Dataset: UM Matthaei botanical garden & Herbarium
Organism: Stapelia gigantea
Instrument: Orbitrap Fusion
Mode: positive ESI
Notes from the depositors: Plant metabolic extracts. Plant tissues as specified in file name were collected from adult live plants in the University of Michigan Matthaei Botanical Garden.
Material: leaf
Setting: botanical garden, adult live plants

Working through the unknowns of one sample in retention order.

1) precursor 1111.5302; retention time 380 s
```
154.8181 (4.01);
264.7321 (4.23);
327.1367 (5.53);
336.1916 (6.20);
336.2263 (6.45);
505.1877 (14.65);
633.2714 (14.22) <C27H46NaO15+>;
644.5336 (5.45);
649.2643 (22.99);
651.2855 (32.96);
745.8558 (5.73);
979.4714 (8.81);
1011.4672 (10.02);
1061.4890 (6.26);
1075.5037 (11.65);
1079.4886 (15.45);
1089.9915 (5.07);
1093.5181 (100.00) <C53H82NaO22+ (loss of H2O)>;
1111.5265 (99.41) <C53H84NaO23+ (precursor)>
```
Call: Tentative composition C53H84NaO23+.

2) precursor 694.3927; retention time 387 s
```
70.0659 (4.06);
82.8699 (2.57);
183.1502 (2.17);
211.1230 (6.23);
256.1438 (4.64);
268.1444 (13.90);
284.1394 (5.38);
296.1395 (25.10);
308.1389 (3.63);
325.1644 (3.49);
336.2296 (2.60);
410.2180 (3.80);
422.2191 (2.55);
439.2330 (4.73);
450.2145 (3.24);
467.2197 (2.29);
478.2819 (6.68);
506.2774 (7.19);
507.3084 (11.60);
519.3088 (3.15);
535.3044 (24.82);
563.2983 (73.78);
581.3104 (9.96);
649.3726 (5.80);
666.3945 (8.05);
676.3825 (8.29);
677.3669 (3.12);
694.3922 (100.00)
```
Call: Neutral losses: H2O to 676.3825. Low-mass fragments fit 70.0659 C4H8N+. No confident formula. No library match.

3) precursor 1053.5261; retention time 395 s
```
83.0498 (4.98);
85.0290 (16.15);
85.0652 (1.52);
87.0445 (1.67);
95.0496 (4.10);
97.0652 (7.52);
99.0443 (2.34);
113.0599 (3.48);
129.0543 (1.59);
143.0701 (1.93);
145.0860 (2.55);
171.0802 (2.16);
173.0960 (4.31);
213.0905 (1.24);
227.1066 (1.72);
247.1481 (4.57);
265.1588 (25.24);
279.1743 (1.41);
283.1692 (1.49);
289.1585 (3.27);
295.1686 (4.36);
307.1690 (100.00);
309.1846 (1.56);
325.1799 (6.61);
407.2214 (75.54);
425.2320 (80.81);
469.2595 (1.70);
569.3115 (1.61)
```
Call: Low-mass fragments fit 97.0652 C6H9O+, 85.0290 C4H5O2+. No confident formula. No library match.

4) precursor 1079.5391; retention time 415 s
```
392.0752 (0.50);
489.1949 (1.07);
715.2059 (0.56);
949.4800 (1.49);
961.4767 (3.39);
979.4860 (12.20);
1061.5291 (35.77) <C53H82NaO20+ (loss of H2O)>;
1079.5393 (100.00) <C53H84NaO21+ (precursor)>
```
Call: C53H84NaO21+; most likely C53H84O21 as [M+Na]+. No structure assigned.

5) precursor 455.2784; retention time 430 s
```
59.0499 (1.70) <C3H7O+>;
66.0705 (0.58);
67.0548 (0.79) <C5H7+>;
69.0341 (12.24) <C4H5O+>;
71.0497 (0.81) <C4H7O+>;
85.0652 (0.78) <C5H9O+>;
87.0444 (1.68) <C4H7O2+>;
93.0704 (0.84) <C7H9+>;
95.0497 (7.39) <C6H7O+>;
105.0706 (0.96) <C8H9+>;
107.0861 (0.55);
113.0600 (17.88) <C6H9O2+>;
127.0755 (5.58) <C7H11O2+>;
133.1011 (1.13) <C10H13+>;
145.0859 (17.26) <C7H13O3+>;
147.0804 (1.70) <C10H11O+>;
173.0956 (1.42) <C12H13O+>;
185.1323 (0.88) <C14H17+>;
275.1801 (0.95) <C21H23+>;
282.2779 (0.96);
283.2825 (3.38);
293.1895 (3.88) <C21H25O+>;
455.2789 (100.00) <C28H39O5+ (precursor)>
```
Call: Tentative composition C28H39O5+.
